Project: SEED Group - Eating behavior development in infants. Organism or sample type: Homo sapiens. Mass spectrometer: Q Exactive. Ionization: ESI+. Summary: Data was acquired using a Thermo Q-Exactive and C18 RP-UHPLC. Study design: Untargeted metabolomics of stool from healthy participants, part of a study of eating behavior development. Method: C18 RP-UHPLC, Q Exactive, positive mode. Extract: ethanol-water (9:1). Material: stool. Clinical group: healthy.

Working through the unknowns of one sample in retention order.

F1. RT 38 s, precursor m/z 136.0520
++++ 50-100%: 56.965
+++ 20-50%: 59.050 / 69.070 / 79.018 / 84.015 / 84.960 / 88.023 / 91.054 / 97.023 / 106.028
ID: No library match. Formula: undetermined. By mass alone: 91.054 C7H7+, 79.018 C5H3O+, 69.070 C5H9+, 59.050 C3H7O+. Possible markers: 91.054 (benzyl or tropylium).

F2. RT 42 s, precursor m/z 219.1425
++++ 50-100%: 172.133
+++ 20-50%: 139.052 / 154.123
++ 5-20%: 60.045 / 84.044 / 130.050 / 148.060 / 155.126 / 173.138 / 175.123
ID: Composition C10H20NO4+; not identified further. Likely class: Carboxylic acids and derivatives. The selected precursor is its M+1 isotope peak. Confidence 0.95.

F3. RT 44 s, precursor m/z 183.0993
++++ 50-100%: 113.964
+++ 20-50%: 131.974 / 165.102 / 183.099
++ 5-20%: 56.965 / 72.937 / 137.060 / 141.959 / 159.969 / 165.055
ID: Reads as inorganic or metal-containing ion. Confidence 0.80.

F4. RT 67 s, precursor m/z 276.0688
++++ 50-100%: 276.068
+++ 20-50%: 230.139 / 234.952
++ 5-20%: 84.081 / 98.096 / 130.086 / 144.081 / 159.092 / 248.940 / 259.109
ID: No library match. Formula: undetermined. By mass alone: 144.081 C10H10N+.

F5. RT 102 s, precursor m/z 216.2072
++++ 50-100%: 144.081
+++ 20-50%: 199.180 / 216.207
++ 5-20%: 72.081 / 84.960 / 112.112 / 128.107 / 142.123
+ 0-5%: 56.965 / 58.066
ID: Likely formula C11H25N3O ([M+H]+, ion C11H26N3O+).

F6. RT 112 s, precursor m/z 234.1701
++++ 50-100%: 156.138 [C9H18NO+] / 174.149 [C9H20NO2+] / 216.160 [C11H22NO3+] / 234.170 [precursor]
+++ 20-50%: 56.965 / 70.065 [C4H8N+] / 74.060 [C3H8NO+] / 84.960 / 86.097 [C5H12N+] / 207.054
ID: Likely formula C11H23NO4 ([M+H]+, ion C11H24NO4+). Confidence 0.74.

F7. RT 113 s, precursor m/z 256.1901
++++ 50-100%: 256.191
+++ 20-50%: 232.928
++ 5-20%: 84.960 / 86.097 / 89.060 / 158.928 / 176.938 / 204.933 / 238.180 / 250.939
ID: Likely formula C14H25NO3 ([M+H]+, ion C14H26NO3+).

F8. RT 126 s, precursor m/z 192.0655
++++ 50-100%: 146.060 [C9H8NO+]
++ 5-20%: 133.101 / 138.033 / 174.055 [C10H8NO2+]
+ 0-5%: 56.965 / 84.081 / 84.960 / 147.038 / 147.064 / 192.065 [precursor]
ID: [M+H]+ of C10H9NO3; best candidate, uncertain: 5-hydroxyindole-3-acetic acid, O=C(O)Cc1c[nH]c2ccc(O)cc12. Confidence 0.54.
Ranked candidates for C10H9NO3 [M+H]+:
- 5-hydroxyindole-3-acetic acid, O=C(O)Cc1c[nH]c2ccc(O)cc12, p=0.54
- (2-oxo-2,3-dihydro-1H-indol-3-yl)acetic acid, O=C(O)CC1C(O)=Nc2ccccc21, p=0.07
- something else, p=0.39

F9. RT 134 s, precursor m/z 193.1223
++++ 50-100%: 133.101
++ 5-20%: 91.054 [C7H7+] / 105.070 [C8H9+] / 131.086 [C10H11+] / 134.105 / 146.060 / 147.064 / 147.117 [C11H15+] / 175.112 [C12H15O+] / 193.122 [precursor]
ID: Likely formula C12H16O2 ([M+H]+, ion C12H17O2+). Confidence 0.80.

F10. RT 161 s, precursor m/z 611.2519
++++ 50-100%: 89.060 [C4H9O2+] / 109.005 / 153.031
+++ 20-50%: 133.086 / 611.246 [precursor]
++ 5-20%: 70.065 / 87.044 [C4H7O2+] / 135.020 / 181.097 / 197.058
ID: Likely formula C24H44O16 ([M+Na]+, ion C24H44NaO16+). This ion alone may not settle the call. Confidence 0.79.

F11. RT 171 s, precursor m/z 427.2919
++++ 50-100%: 70.065 [C4H8N+] / 215.139 [C10H19N2O3+]
+++ 20-50%: 72.081 [C4H10N+] / 86.096 [C5H12N+] / 87.044 [C4H7O2+] / 89.060 / 183.149 [C10H19N2O+] / 271.130 [C12H19N2O5+]
++ 5-20%: 133.086 / 211.144 [C11H19N2O2+]
ID: Likely formula C21H38N4O5 ([M+H]+, ion C21H39N4O5+). This scan alone may not settle the call. Confidence 0.81.
Ranked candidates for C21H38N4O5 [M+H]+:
- CC(C)CC(NC(=O)C(N)C(C)C)C(=O)N1CCCC1C(=O)NC(C(=O)O)C(C)C, p=0.11
- CCC(C)C(NC(=O)C(N)C(C)C)C(=O)N1CCCC1C(=O)NC(C(=O)O)C(C)C (in silico), p=0.05
- something else, p=0.84

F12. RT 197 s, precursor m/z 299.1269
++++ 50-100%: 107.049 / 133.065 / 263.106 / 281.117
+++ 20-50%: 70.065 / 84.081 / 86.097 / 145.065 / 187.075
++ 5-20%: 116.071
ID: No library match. Tentative formulas, best first: C13H20ClN4O2+ 0.20. Precursor loses H2O to 281.117, 2 H2O to 263.106. By mass alone: 116.071 C5H10NO2+, 86.097 C5H12N+, 84.081 C5H10N+, 70.065 C4H8N+. Possible markers: 86.097 (leucine or isoleucine immonium), 84.081 (lysine or pipecolate immonium), 70.065 (proline immonium).

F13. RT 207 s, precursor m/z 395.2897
++++ 50-100%: 72.081 [C4H10N+] / 116.071 [C5H10NO2+] / 377.280 [C22H37N2O3+] / 395.291 [precursor]
+++ 20-50%: 70.065 [C4H8N+] / 81.070 [C6H9+] / 86.096 [C5H12N+] / 87.044 [C4H7O2+] / 89.060 / 359.270 [C22H35N2O2+]
ID: Likely formula C22H38N2O4 ([M+H]+, ion C22H39N2O4+). Confidence 0.85.

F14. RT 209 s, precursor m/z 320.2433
++++ 50-100%: 148.076 [C9H10NO+] / 166.086 [C9H12NO2+] / 194.081
+++ 20-50%: 149.079 / 167.090
++ 5-20%: 195.084 / 273.159 / 274.162 / 301.154 / 302.157
ID: Likely formula C16H33NO5 ([M+H]+, ion C16H34NO5+). This scan alone may not settle the call. Confidence 0.88.

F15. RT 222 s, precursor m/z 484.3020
++++ 50-100%: 484.302 [precursor]
+++ 20-50%: 110.071 [C5H8N3+] / 156.077 [C6H10N3O2+]
++ 5-20%: 81.070 [C6H9+] / 89.060 / 133.086 / 211.133 [C12H19O3+] / 420.286 [C23H38N3O4+] / 438.297 [C23H40N3O5+] / 466.291 [C24H40N3O6+]
ID: Likely formula C24H41N3O7 ([M+H]+, ion C24H42N3O7+). This scan alone may not settle the call. Confidence 0.75.

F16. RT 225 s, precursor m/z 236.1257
++++ 50-100%: 56.965 / 120.081 [C8H10N+] / 212.964 / 236.126 [precursor]
+++ 20-50%: 55.055 [C4H7+] / 81.070 [C6H9+] / 95.086 [C7H11+] / 107.049 [C7H7O+] / 107.085 [C8H11+] / 189.043
ID: Likely formula C11H19NO3 ([M+Na]+, ion C11H19NNaO3+). This ion alone may not settle the call. Confidence 0.77.

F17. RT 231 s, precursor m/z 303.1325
++++ 50-100%: 257.128 [C15H17N2O2+]
++ 5-20%: 124.076 [C7H10NO+] / 156.036 / 180.102 [C10H14NO2+] / 229.134 [C14H17N2O+] / 258.132 / 285.123 [C16H17N2O3+] / 303.133 [precursor]
+ 0-5%: 149.012 / 217.091
ID: Likely formula C16H18N2O4 ([M+H]+, ion C16H19N2O4+). Confidence 0.89.
Ranked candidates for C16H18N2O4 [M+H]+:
- C=CC1=C(C)C(=CC2=C(C)C(CCC(=O)O)C(=O)N2)NC1=O, p=0.17
- something else, p=0.83

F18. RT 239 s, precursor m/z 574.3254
++++ 50-100%: 89.060 [C4H9O2+] / 133.086
+++ 20-50%: 73.029 [C3H5O2+] / 80.055 / 87.044 [C4H7O2+] / 102.068 / 574.324 [precursor]
++ 5-20%: 73.065 [C4H9O+] / 124.081 / 177.112 [C8H17O4+]
ID: Tentative composition C28H48NO11+. This spectrum alone may not be enough to confirm it. Confidence 0.51.

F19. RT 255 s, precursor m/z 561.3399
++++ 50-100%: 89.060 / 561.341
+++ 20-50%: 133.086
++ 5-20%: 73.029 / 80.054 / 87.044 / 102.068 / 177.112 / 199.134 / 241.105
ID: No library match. Formula: undetermined. By mass alone: 89.060 C4H9O2+, 87.044 C4H7O2+, 73.029 C3H5O2+. Possible markers: 89.060 (polyethylene glycol unit).

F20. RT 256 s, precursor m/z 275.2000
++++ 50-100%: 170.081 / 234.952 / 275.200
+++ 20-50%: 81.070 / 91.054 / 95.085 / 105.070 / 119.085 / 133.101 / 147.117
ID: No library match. Formula: undetermined. By mass alone: 147.117 C11H15+, 119.085 C9H11+, 105.070 C8H9+, 95.085 C7H11+, 91.054 C7H7+, 81.070 C6H9+. Possible markers: 91.054 (benzyl or tropylium).

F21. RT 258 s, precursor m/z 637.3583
++++ 50-100%: 466.234 [C26H32N3O5+]
+++ 20-50%: 299.138 [C17H19N2O3+] / 467.240 [C28H35O6+] / 591.318 [C33H43N4O6+]
++ 5-20%: 89.060 / 301.154 [C17H21N2O3+] / 343.165 [C19H23N2O4+] / 344.173 [C19H24N2O4+•] / 438.202 [C24H28N3O5+] / 468.249 [C26H34N3O5+]
ID: Tentative composition C35H49N4O7+. Confidence 0.69.

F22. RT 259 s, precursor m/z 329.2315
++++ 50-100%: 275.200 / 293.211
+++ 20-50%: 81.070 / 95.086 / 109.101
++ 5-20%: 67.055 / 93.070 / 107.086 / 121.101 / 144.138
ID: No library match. Formula: undetermined. Precursor loses 2 H2O to 293.211, 3 H2O to 275.200. By mass alone: 144.138 C8H18NO+, 109.101 C8H13+, 107.086 C8H11+, 95.086 C7H11+, 93.070 C7H9+, 81.070 C6H9+, 67.055 C5H7+.

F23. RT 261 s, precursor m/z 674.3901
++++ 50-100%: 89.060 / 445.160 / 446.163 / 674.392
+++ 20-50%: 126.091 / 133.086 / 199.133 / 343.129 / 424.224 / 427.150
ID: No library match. Formula: undetermined. By mass alone: 89.060 C4H9O2+. Possible markers: 89.060 (polyethylene glycol unit).

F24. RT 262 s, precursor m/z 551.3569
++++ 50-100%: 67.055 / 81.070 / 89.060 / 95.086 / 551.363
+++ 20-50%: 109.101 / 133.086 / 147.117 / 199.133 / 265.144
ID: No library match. Formula: undetermined. By mass alone: 147.117 C11H15+, 109.101 C8H13+, 95.086 C7H11+, 89.060 C4H9O2+, 81.070 C6H9+, 67.055 C5H7+. Possible markers: 89.060 (polyethylene glycol unit).

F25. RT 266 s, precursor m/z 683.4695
++++ 50-100%: 353.230 [C18H34NaO5+]
++ 5-20%: 89.060 / 133.086 / 194.117 / 266.102 / 354.233
+ 0-5%: 73.029 / 204.102 / 220.097 / 303.169
ID: Tentative composition C36H68NaO10+. Confidence 0.54.

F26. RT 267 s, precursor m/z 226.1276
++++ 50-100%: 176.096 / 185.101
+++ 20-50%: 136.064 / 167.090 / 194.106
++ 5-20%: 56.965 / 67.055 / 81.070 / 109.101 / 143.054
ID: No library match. Formula: undetermined. By mass alone: 109.101 C8H13+, 81.070 C6H9+, 67.055 C5H7+.

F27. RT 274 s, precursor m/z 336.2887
++++ 50-100%: 336.289 [precursor]
++ 5-20%: 80.050 [C5H6N+]
+ 0-5%: 55.055 [C4H7+] / 67.055 [C5H7+] / 69.070 [C5H9+] / 81.070 [C6H9+] / 83.086 [C6H11+] / 95.086 [C7H11+] / 109.101 [C8H13+] / 243.113
ID: Likely formula C21H38NO2 ([M]+, ion C21H38NO2+). Confidence 0.88.
Ranked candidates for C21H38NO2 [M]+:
- OCC(O)CCCCCCCCCCCCCC[n+]1ccccc1 (in silico), p=0.18
- something else, p=0.82

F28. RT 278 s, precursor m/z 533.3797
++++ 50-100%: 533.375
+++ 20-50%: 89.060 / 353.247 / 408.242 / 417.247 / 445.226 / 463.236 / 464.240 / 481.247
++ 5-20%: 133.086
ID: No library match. Formula: undetermined. By mass alone: 89.060 C4H9O2+. Possible markers: 89.060 (polyethylene glycol unit).

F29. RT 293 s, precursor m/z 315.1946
++++ 50-100%: 81.070 [C6H9+] / 93.070 [C7H9+] / 95.086 [C7H11+] / 149.060 [C9H9O2+] / 296.258
+++ 20-50%: 67.055 [C5H7+] / 109.101 [C8H13+] / 121.101 / 135.080 [C9H11O+] / 172.133
ID: Likely formula C20H26O3 ([M+H]+, ion C20H27O3+). Confidence 0.82.
Ranked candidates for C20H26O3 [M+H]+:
- Estradiol acetate, CC(=O)Oc1ccc2c(c1)CCC1C2CCC2(C)C(O)CCC12, p=0.42
- something else, p=0.58

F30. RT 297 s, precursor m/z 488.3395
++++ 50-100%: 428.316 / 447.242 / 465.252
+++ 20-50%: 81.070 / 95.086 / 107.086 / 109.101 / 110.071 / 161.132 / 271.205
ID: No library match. Formula: undetermined. By mass alone: 161.132 C12H17+, 109.101 C8H13+, 107.086 C8H11+, 95.086 C7H11+, 81.070 C6H9+.

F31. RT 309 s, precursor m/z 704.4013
++++ 50-100%: 72.081 [C4H10N+] / 84.081 [C5H10N+] / 146.060 [C9H8NO+]
+++ 20-50%: 129.102 [C6H13N2O+] / 222.185 [C14H24NO+] / 310.175 [C15H24N3O4+]
++ 5-20%: 118.065 [C8H8N+] / 290.149 [C15H20N3O3+] / 455.229 [C24H31N4O5+] / 704.402 [precursor]
ID: Tentative composition C39H54N5O7+. Confidence 0.69.

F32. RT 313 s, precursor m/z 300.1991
++++ 50-100%: 81.070 [C6H9+] / 89.060 / 93.070 [C7H9+] / 95.086 [C7H11+] / 163.148 [C12H19+] / 254.248
+++ 20-50%: 107.086 [C8H11+] / 121.101 / 145.134 / 283.173 [C16H27O2S+]
ID: Composition C16H30NO2S+; not identified further. Confidence 0.93.

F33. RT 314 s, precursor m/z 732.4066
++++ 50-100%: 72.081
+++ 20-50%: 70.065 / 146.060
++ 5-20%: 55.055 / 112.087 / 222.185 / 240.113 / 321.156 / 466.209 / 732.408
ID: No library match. Formula: undetermined. By mass alone: 72.081 C4H10N+, 70.065 C4H8N+, 55.055 C4H7+. Possible markers: 70.065 (proline immonium).

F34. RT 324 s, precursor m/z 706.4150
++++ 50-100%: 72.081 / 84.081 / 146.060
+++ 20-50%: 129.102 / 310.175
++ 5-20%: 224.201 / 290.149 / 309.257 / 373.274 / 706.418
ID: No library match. Formula: undetermined. By mass alone: 84.081 C5H10N+, 72.081 C4H10N+. Possible markers: 84.081 (lysine or pipecolate immonium).
